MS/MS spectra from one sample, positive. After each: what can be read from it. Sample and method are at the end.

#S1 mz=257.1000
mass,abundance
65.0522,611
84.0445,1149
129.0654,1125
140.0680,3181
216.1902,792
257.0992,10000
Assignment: By mass alone: 129.0654 C5H9N2O2+, 84.0445 C4H6NO+. tR 1.6 min.

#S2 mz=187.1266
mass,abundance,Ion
56.9653,484,
83.0857,1213,C6H11+
88.0216,10000,C3H6NS+
187.1264,3245,C9H19N2S+ precursor
Assignment: Ion formula probably C9H19N2S+. tR 1.6 min.

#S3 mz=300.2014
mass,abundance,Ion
87.0441,221,
89.0598,10000,C4H9O2+
133.0859,4805,C6H13O3+
177.1123,1318,
195.1234,230,
283.1748,3206,C12H27O7+
Assignment: Tentatively Hexaethylene glycol, OCCOCCOCCOCCOCCOCCO (C12H26O7, [M+NH4]+). Class: Organooxygen compounds. tR 1.7 min.
Ranked candidates for C12H26O7 [M+NH4]+: Hexaethylene glycol, OCCOCCOCCOCCOCCOCCO 0.62; not listed 0.38

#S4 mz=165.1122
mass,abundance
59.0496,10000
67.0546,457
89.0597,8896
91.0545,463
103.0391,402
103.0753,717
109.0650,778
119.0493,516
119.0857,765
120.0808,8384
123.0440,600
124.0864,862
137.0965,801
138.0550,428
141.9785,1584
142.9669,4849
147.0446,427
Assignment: By mass alone: 124.0864 C6H10N3+, 120.0808 C8H10N+, 103.0753 C5H11O2+, 89.0597 C4H9O2+, 59.0496 C3H7O+. tR 2.0 min.

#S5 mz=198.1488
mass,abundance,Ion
74.0966,2720,C4H12N+
100.0759,714,C5H10NO+
111.0440,698,C6H7O2+
113.9444,490,
139.0392,742,
174.9854,3281,
180.1380,2195,C11H18NO+
195.0304,490,
198.1488,10000,C11H20NO2+ precursor
Assignment: Composition C11H20NO2+; not identified further. tR 2.3 min.

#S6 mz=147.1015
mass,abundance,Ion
59.0496,5181,C3H7O+
84.0445,952,
85.0649,566,C5H9O+
87.0441,714,C4H7O2+
89.0598,10000,C4H9O2+
97.0077,358,
119.0854,338,
124.0148,1406,
128.9509,343,
130.0289,683,
130.0498,210,
Assignment: Ion C7H15O3+, likely [M+H]+ of C7H14O3; structure open. tR 2.4 min.
Ranked candidates for C7H14O3 [M+H]+: 2-(2-prop-1-en-2-yloxyethoxy)ethanol, C=C(C)OCCOCCO 0.12; 2-(2-prop-2-enoxyethoxy)ethanol, C=CCOCCOCCO 0.11; 1,4,7-trioxecane, C1COCCOCCOC1 0.04; 2,2-dimethyl-1,3,6-trioxocane, CC1(C)OCCOCCO1 0.04; not listed 0.69

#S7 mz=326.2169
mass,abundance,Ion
70.0655,1061,
84.0808,745,
87.0442,10000,C4H7O2+
89.0598,978,C4H9O2+
91.0543,841,C7H7+
112.0754,762,
117.0543,578,C5H9O3+
119.0493,1903,C8H7O+
133.0856,957,C6H13O3+
136.0759,7554,
169.8676,530,
229.0083,483,
281.1586,803,C12H25O7+
Assignment: Composition C14H32NO7+; not identified further. A better scan would help confirm this. tR 2.4 min.

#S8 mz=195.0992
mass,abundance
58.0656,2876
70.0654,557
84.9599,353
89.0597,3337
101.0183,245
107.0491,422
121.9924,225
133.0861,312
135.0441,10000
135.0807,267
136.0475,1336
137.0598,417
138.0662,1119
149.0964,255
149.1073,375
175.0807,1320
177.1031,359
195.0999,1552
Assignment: Ion formula probably C9H16NaO3+. This ion alone may not settle the call. tR 2.6 min.

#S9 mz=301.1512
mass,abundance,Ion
50.9770,89,
53.0691,119,
62.0605,394,C2H8NO+
70.0653,159,C4H8N+
81.0698,787,C6H9+
84.0805,203,C5H10N+
102.0913,2235,C5H12NO+
103.0940,150,
115.0381,130,
123.1168,1381,C9H15+
142.1222,626,C8H16NO+
145.0498,144,
154.0835,689,C6H13NNaO2+
159.0646,476,C8H10NNaO+•
188.0680,3562,C9H11NNaO2+
193.1383,1472,
194.1394,151,
202.1072,763,C10H15N2NaO+•
216.1230,977,C11H17N2NaO+•
301.1539,10000,C15H22N2NaO3+ precursor
Assignment: Ion C15H22N2NaO3+, likely [M+Na]+ of C15H22N2O3; structure open. Class: Carboxylic acids and derivatives. tR 2.7 min.

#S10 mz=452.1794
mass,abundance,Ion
70.0653,2212,C4H8N+
142.0476,989,C4H9NNaO3+
151.0806,658,
158.0579,2876,C8H9NNaO+
188.0692,624,C9H11NNaO2+
200.1010,512,C6H15N3NaO3+
204.0636,557,C9H11NNaO3+
287.1017,607,C15H15N2O4+
305.1117,3738,C13H18N2NaO5+
452.1788,10000,C22H27N3NaO6+ precursor
Assignment: Ion formula probably C22H27N3NaO6+. tR 2.7 min.
Ranked candidates for C22H27N3O6 [M+Na]+: COC(=O)C(CO)NC(=O)C(Cc1ccc(O)cc1)NC(=O)C(N)Cc1ccccc1 (in silico) 0.05; Phe-Tyr-Thr, CC(O)C(NC(=O)C(Cc1ccc(O)cc1)NC(=O)C(N)Cc1ccccc1)C(=O)O 0.05; not listed 0.90

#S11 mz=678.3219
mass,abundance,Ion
70.0655,10000,C4H8N+
101.9302,447,
127.0865,2483,C6H11N2O+
136.0748,553,C8H10NO+
155.0822,518,
305.1605,485,
330.1155,587,
388.1956,2891,
531.2547,1919,
646.3188,559,
678.3262,3425,C32H45N7NaO8+ precursor
Assignment: Ion C32H45N7NaO8+, likely [M+Na]+ of C32H45N7O8; structure open. tR 2.8 min.

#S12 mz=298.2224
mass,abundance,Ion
59.0496,7812,C3H7O+
65.0517,371,
70.0656,885,
73.0651,5615,C4H9O+
73.8791,372,
84.9600,426,
86.0966,388,
89.0599,5332,C4H9O2+
103.0753,5977,C5H11O2+
110.0714,2625,
117.0910,10000,C6H13O2+
128.8438,536,
133.0861,1967,C6H13O3+
146.9969,485,
147.1018,796,C7H15O3+
164.9998,394,
174.0958,419,
210.2612,468,
281.1960,973,C13H29O6+
290.2506,514,
Assignment: Ion formula probably C13H32NO6+. This ion alone may not settle the call. tR 2.9 min.

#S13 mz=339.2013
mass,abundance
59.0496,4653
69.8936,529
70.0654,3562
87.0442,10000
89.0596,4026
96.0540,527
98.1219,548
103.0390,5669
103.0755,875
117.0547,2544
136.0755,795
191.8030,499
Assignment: By mass alone: 136.0755 C8H10NO+, 117.0547 C5H9O3+, 103.0755 C5H11O2+, 103.0390 C4H7O3+, 89.0596 C4H9O2+, 87.0442 C4H7O2+, 70.0654 C4H8N+, 59.0496 C3H7O+. tR 3.0 min.

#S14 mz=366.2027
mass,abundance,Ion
60.0449,491,C2H6NO+
70.0654,871,C4H8N+
86.0965,2615,C5H12N+
87.0555,742,C3H7N2O+
120.0808,1628,C8H10N+
138.0548,1337,C7H8NO2+
166.0861,1522,C9H12NO2+
168.0658,471,C8H10NO3+
173.1285,10000,C8H17N2O2+
201.1230,1708,C9H17N2O3+
204.0863,203,
Assignment: Tentatively Ser-Leu-Phe, CC(C)CC(NC(=O)C(N)CO)C(=O)NC(Cc1ccccc1)C(=O)O or a related isomer (C18H27N3O5, [M+H]+). Class: Polypeptides. tR 3.0 min.
Ranked candidates for C18H27N3O5 [M+H]+: Ser-Leu-Phe, CC(C)CC(NC(=O)C(N)CO)C(=O)NC(Cc1ccccc1)C(=O)O 0.26; Ser-Ile-Phe, CCC(C)C(NC(=O)C(N)CO)C(=O)NC(Cc1ccccc1)C(=O)O 0.07; not listed 0.67

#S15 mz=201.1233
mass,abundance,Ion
60.0448,2925,C2H6NO+
79.0960,300,
86.0965,10000,C5H12N+
87.0554,2795,C3H7N2O+
110.0716,366,
125.1162,368,
128.1070,851,C7H14NO+
155.9742,475,
173.1284,8110,C8H17N2O2+
Assignment: Ion C9H17N2O3+, likely [M+H]+ of C9H16N2O3; structure open. Class: Carboxylic acids and derivatives. tR 3.0 min.
Ranked candidates for C9H16N2O3 [M+H]+: Cyclo-(Ile-Ser), CCC(C)C1NC(=O)C(CO)NC1=O 0.29; CC(C)CC1N=C(O)C(CO)N=C1O 0.19; not listed 0.52

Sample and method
Organism or sample type: Homo sapiens
MS platform: Q Exactive
Sample: time: 16:00 h; material: saliva; extract: 80% methanol
Dataset: SEED - Saliva Dataset
Keywords: saliva, human, SEED
